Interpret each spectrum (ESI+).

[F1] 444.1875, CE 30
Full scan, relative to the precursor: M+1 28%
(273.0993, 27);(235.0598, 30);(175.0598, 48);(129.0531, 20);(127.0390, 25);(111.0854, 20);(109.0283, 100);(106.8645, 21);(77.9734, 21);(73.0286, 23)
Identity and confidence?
Small ions: 127.0390 C6H7O3+, 109.0283 C6H5O2+, 73.0286 C3H5O2+. tR 134 s.

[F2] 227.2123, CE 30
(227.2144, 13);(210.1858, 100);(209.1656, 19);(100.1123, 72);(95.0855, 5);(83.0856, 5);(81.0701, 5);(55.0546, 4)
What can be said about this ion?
Ion C13H27N2O+, likely [M+H]+ of C13H26N2O; structure open. The spectrum may be mixed. tR 135 s.
Peak assignments: 55.0546 C4H7+; 81.0701 C6H9+; 83.0856 C6H11+; 95.0855 C7H11+; 100.1123 C6H14N+; 210.1858 C13H24NO+; 227.2144 precursor

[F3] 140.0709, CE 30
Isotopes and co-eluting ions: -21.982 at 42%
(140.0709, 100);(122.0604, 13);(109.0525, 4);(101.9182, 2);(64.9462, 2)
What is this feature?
Ion C7H10NO2+, likely [M+H]+ of C7H9NO2; structure open. tR 140 s.
Peak assignments: 109.0525 C6H7NO+•; 122.0604 C7H8NO+; 140.0709 precursor
Ranked candidates for C7H9NO2 [M+H]+: deferiprone, Cc1c(O)c(=O)ccn1C, p=30%; not listed, p=70%

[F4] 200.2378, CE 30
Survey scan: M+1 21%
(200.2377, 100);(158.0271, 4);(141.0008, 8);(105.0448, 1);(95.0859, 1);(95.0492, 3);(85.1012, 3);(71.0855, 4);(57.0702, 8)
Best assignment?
Tentative composition C13H30N+. tR 144 s.

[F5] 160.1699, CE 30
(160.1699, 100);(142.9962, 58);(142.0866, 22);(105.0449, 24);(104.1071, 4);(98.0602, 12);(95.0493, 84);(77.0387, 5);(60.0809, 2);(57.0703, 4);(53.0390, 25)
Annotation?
The ion is C9H22NO+. Another ion of the same compound would help confirm this. Some main peaks are unassigned, so the spectrum may be mixed. The spectrum may be mixed. tR 145 s.

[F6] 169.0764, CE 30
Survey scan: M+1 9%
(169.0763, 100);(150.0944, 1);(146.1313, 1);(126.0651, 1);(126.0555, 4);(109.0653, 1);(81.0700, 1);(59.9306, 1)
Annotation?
Small ions: 81.0700 C6H9+. tR 146 s.

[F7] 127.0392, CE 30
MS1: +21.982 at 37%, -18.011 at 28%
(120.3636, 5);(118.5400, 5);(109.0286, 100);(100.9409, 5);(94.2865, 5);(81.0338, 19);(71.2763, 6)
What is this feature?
The ion is C6H7O3+. tR 152 s.
Peak assignments: 81.0338 C5H5O+; 109.0286 C6H5O2+

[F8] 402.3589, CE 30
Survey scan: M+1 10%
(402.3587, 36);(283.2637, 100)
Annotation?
Tentative composition C23H48NO4+. tR 155 s.
Peak assignments: 283.2637 C18H35O2+; 402.3587 precursor

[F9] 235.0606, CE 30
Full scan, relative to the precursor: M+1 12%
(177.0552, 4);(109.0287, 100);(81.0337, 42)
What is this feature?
Tentatively Cirsiumaldehyde, O=Cc1ccc(COCc2ccc(C=O)o2)o1 or a related isomer (C12H10O5, [M+H]+). tR 176 s.
Peak assignments: 81.0337 C5H5O+; 109.0287 C6H5O2+
Ranked candidates for C12H10O5 [M+H]+: Cirsiumaldehyde, O=Cc1ccc(COCc2ccc(C=O)o2)o1, p=40%; not listed, p=60%

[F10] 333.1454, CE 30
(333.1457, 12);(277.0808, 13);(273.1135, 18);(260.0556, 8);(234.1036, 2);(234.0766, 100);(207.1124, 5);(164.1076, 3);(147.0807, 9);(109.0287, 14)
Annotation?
Small ions: 109.0287 C6H5O2+. tR 182 s.

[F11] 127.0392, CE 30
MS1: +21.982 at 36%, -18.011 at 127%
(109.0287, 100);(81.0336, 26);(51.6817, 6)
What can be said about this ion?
The ion is C6H7O3+. tR 185 s.
Peak assignments: 81.0336 C5H5O+; 109.0287 C6H5O2+

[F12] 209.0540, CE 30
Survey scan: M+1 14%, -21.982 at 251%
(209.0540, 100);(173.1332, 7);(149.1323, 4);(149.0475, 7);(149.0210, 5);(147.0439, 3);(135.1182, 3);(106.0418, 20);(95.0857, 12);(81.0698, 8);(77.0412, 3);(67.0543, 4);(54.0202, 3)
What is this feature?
The ion is C7H10N2NaO4+. Another ion of the same compound would help confirm this. tR 200 s.

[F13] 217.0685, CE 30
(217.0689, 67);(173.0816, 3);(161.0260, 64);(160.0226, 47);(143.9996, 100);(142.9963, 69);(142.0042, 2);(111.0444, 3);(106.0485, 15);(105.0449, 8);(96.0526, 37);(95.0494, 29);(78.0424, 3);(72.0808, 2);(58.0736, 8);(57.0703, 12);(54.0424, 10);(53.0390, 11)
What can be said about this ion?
Small ions: 105.0449 C6H5N2+, 57.0703 C4H9+, 53.0390 C4H5+. The spectrum may be mixed. tR 210 s.

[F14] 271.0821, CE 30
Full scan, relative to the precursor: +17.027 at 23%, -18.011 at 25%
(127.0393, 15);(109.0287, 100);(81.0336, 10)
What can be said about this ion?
The ion is C12H15O7+. Class: Carboxylic acids and derivatives. tR 213 s.
Peak assignments: 81.0336 C5H5O+; 109.0287 C6H5O2+; 127.0393 C6H7O3+

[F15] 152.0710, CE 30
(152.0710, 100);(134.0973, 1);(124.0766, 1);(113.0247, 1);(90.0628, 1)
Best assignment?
Tentative composition C8H10NO2+. tR 220 s.

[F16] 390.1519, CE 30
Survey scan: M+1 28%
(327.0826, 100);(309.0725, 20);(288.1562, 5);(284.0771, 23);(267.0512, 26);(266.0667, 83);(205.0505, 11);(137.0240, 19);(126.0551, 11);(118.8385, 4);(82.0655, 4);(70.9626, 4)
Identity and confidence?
Candidate ion formulas, none certain: C15H24N3O9+ (92% of fragment height). If right, neutral C15H23N3O9, [M+H]+. Assuming C15H24N3O9+: assigned ions: 327.0826 C13H15N2O8+, 309.0725 C13H13N2O7+, 288.1562 C12H22N3O5+, 284.0771 C12H14NO7+, 267.0512 C12H11O7+, 266.0667 C12H12NO6+, 205.0505 C11H9O4+, 137.0240 C7H5O3+, 126.0551 C6H8NO2+, 82.0655 C5H8N+. tR 225 s.

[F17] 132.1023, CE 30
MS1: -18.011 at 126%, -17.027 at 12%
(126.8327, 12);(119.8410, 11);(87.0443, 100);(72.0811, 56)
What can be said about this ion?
Ion C6H14NO2+, likely [M+H]+ of C6H13NO2; structure open. tR 230 s.
Peak assignments: 72.0811 C4H10N+; 87.0443 C4H7O2+
Ranked candidates for C6H13NO2 [M+H]+: 2-(dimethylamino)ethyl acetate, CC(=O)OCCN(C)C, p=27%; not listed, p=73%

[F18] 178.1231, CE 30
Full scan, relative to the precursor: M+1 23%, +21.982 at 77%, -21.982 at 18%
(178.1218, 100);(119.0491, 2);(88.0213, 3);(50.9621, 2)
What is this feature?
Tentative composition C11H16NO+. tR 231 s.

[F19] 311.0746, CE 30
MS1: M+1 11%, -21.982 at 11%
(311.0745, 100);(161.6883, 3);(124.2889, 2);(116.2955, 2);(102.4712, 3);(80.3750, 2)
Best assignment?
Tentative composition C12H16NaO8+. This scan alone may not settle the call. tR 233 s.

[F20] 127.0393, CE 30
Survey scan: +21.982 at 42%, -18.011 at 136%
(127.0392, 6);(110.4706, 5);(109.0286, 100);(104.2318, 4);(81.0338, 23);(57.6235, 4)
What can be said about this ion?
The ion is C6H7O3+. tR 259 s.
Peak assignments: 81.0338 C5H5O+; 109.0286 C6H5O2+; 127.0392 precursor

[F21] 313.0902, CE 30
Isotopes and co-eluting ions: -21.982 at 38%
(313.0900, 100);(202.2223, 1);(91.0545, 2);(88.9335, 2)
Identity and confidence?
The ion is C12H18NaO8+. Another ion of the same compound would help confirm this. tR 274 s.

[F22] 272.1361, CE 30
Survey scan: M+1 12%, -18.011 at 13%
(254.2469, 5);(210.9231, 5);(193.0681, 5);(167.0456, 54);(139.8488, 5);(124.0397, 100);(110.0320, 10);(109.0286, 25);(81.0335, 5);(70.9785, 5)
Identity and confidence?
Small ions: 124.0397 C6H6NO2+, 109.0286 C6H5O2+, 81.0335 C5H5O+. tR 277 s.

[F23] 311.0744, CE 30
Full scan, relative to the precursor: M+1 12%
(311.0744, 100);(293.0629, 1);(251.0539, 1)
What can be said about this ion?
The ion is C12H16NaO8+. tR 284 s.
Peak assignments: 251.0539 C10H12NaO6+; 293.0629 C12H14NaO7+; 311.0744 precursor

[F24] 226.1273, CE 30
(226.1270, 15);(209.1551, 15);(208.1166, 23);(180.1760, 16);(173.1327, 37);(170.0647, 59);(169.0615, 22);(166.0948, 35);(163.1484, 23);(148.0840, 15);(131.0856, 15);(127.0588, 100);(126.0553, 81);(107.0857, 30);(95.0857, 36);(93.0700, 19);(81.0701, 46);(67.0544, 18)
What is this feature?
Ion C11H17N2O3+, likely [M+H]+ of C11H16N2O3; structure open. The selected precursor is its M+1 isotope peak. The spectrum may be mixed. tR 287 s.

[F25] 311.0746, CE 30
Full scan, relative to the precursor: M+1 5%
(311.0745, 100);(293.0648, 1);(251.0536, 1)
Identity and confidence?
The ion is C12H16NaO8+. tR 288 s.
Peak assignments: 251.0536 C10H12NaO6+; 293.0648 C12H14NaO7+; 311.0745 precursor

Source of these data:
Organism or sample type: Homo sapiens
MS platform: Thermo Q Exactive Plus Orbitrap
Material: jejunum lumen supernatant
Method: HILIC, positive mode
Time: time point 1
Run details: factor: Time point 1
Title: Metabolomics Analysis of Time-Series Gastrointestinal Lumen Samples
